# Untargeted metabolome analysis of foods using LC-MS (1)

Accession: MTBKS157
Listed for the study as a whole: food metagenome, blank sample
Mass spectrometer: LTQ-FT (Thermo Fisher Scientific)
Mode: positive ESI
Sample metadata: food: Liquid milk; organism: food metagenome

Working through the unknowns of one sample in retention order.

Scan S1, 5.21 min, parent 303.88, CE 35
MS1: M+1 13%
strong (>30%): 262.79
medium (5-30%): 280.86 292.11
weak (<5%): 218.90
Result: Likely inorganic or metal-containing ion.

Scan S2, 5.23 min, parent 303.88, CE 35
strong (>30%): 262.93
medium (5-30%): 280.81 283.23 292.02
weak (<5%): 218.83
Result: Likely inorganic or metal-containing ion.

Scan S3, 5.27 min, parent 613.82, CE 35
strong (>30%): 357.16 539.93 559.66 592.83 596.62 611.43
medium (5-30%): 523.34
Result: Likely inorganic or metal-containing ion.

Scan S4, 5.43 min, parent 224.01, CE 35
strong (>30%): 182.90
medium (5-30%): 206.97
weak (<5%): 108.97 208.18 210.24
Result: Likely inorganic or metal-containing ion. The spectrum may be mixed.

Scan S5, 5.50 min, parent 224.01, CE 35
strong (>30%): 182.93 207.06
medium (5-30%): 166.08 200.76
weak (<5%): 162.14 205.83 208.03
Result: Likely inorganic or metal-containing ion.

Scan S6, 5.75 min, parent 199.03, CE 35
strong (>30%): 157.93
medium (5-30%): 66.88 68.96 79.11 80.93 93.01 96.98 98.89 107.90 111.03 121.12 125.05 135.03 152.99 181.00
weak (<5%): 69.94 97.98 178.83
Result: Likely inorganic or metal-containing ion. The spectrum may be mixed.

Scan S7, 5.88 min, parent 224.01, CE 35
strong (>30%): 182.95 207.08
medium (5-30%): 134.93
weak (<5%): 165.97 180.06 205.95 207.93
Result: Likely inorganic or metal-containing ion.

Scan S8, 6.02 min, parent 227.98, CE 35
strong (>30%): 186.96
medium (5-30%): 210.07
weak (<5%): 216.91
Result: Likely inorganic or metal-containing ion.
